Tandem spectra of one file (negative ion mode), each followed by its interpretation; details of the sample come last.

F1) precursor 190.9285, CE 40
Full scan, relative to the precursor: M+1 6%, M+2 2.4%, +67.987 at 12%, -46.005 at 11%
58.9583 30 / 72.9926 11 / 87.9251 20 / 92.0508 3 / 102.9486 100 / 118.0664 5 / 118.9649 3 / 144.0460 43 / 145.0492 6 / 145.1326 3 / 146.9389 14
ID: Reads as inorganic or metal-containing ion. Elutes at 6.5 min.

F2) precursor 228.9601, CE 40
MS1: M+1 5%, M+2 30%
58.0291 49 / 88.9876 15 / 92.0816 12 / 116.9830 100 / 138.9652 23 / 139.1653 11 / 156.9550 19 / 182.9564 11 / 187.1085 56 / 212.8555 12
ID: Reads as inorganic or metal-containing ion. This scan alone may not settle the call. Elutes at 6.5 min.

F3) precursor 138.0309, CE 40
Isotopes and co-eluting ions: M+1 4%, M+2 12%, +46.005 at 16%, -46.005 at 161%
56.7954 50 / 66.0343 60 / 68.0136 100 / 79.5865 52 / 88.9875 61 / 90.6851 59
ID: Best ion formula, uncertain: C5H4N3O2-. Some main peaks are unassigned, so the spectrum may be mixed. Elutes at 6.6 min.

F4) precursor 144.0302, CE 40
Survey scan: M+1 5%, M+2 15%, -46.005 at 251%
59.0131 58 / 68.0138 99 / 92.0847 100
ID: Best ion formula, uncertain: C5H6NO4-. Elutes at 6.5 min.
Fragment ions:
  m/z 59.0131 C2H3O2- (loss of C3H3NO2)
  m/z 68.0138 C3H2NO- (loss of C2H4O3)

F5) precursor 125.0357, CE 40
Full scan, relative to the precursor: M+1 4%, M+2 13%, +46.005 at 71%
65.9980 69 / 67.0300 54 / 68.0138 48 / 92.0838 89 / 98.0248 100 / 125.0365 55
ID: C5H5N2O2-; most likely C5H6N2O2 as [M-H]-. No structure assigned. Elutes at 6.5 min.
Fragment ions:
  m/z 65.9980 C3NO- (loss of C2H5NO)
  m/z 67.0300 C3H3N2- (loss of C2H2O2)
  m/z 68.0138 C3H2NO- (loss of C2H3NO)
  m/z 98.0248 C4H4NO2- (loss of HCN)
  m/z 125.0365 C5H5N2O2- precursor
Candidates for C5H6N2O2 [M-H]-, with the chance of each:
  1-hydroxy-5-methylpyrimidin-4-one, Cc1cn(O)cnc1=O (7%)
  2-hydroxy-3-methylpyrimidin-4-one, Cn1c(=O)cc[nH]c1=O (5%)
  5-methyl-1,3-diazabicyclo[3.1.0]hexane-2,4-dione, CC12CN1C(=O)NC2=O (4%)
  none of these (84%)

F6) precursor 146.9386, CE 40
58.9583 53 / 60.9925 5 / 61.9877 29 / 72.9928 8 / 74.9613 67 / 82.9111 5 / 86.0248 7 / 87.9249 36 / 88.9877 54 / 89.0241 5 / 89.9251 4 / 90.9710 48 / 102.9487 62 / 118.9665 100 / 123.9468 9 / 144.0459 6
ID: Reads as inorganic or metal-containing ion. The spectrum may be mixed. Elutes at 6.5 min.

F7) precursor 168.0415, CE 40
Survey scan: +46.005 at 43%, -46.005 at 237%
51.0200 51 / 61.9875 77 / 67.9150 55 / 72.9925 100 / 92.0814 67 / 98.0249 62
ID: Best ion formula, uncertain: C6H6N3O3-. Another ion of the same compound would help confirm this. Elutes at 6.5 min.
Fragment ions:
  m/z 72.9925 C2HO3- (loss of C4H5N3)
  m/z 98.0249 C4H4NO2- (loss of C2H2N2O)

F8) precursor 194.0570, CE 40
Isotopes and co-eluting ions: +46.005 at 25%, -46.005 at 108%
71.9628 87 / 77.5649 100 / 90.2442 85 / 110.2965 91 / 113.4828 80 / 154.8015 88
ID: Best ion formula, uncertain: C8H8N3O3-. Another ion of the same compound would help confirm this. Some main peaks are unassigned, so the spectrum may be mixed. Elutes at 6.5 min.

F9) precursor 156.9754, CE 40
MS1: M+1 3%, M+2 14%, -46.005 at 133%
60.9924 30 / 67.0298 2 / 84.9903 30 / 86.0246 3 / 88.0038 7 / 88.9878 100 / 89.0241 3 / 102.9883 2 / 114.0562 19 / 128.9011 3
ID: Probably not a sample metabolite as such: magnesium adduct ion, MgC5H2O3Na-. Elutes at 6.5 min.

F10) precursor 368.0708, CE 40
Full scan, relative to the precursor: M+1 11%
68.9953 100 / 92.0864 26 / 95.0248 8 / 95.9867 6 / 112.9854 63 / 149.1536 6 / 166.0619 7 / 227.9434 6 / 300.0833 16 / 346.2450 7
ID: [M+CF3COO]- of C10H13N3O5; best candidate, uncertain: 5-Formyl-deoxycytidine, Nc1nc(=O)n(C2CC(O)C(CO)O2)cc1C=O. Another ion of the same compound would help confirm this. Elutes at 6.4 min.
Fragment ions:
  m/z 68.9953 CF3-
  m/z 95.0248 C4H3N2O-
  m/z 112.9854 C2F3O2-
  m/z 166.0619 C7H8N3O2-

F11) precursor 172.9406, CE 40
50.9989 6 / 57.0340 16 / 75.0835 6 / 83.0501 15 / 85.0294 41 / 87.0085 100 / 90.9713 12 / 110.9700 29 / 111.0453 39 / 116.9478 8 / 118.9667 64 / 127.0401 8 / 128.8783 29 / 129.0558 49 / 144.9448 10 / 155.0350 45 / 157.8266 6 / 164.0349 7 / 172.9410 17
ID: Reads as inorganic or metal-containing ion. This scan alone may not settle the call. The spectrum may be mixed. Elutes at 6.5 min.

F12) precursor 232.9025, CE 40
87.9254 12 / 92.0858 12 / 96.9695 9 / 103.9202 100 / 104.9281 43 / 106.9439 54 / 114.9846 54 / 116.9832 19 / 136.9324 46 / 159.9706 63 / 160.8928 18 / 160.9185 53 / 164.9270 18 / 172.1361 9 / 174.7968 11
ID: Reads as inorganic or metal-containing ion. The spectrum may be mixed. Elutes at 6.5 min.

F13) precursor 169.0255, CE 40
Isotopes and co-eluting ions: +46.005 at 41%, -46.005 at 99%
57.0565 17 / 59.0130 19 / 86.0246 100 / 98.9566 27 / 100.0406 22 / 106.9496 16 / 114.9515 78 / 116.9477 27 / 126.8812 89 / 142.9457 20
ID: Best ion formula, uncertain: C6H5N2O4-. This scan alone may not settle the call. Some main peaks are unassigned, so the spectrum may be mixed. Elutes at 6.5 min.

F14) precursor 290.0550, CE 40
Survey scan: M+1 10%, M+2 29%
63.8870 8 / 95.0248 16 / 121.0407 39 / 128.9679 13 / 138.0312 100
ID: Tentatively 5-Formyl-deoxycytidine, Nc1nc(=O)n(C2CC(O)C(CO)O2)cc1C=O or a related isomer (C10H13N3O5, [M+Cl]-). Elutes at 6.4 min.
Fragment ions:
  m/z 95.0248 C4H3N2O-
  m/z 121.0407 C6H5N2O-
  m/z 138.0312 C5H4N3O2-
Candidates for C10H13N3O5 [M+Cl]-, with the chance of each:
  5-Formyl-deoxycytidine, Nc1nc(=O)n(C2CC(O)C(CO)O2)cc1C=O (42%)
  none of these (58%)

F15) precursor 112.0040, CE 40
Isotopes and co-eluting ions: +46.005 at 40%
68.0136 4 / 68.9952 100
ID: The ion is C4H2NO3-. This scan alone may not settle the call. Some main peaks are unassigned, so the spectrum may be mixed. Elutes at 6.5 min.

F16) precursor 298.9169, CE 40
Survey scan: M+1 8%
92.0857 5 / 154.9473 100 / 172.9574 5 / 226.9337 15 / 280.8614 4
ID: Reads as inorganic or metal-containing ion. Elutes at 6.4 min.

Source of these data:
Organism: Canis lupus familiaris
MS platform: Thermo Q Exactive Orbitrap
Material: serum
This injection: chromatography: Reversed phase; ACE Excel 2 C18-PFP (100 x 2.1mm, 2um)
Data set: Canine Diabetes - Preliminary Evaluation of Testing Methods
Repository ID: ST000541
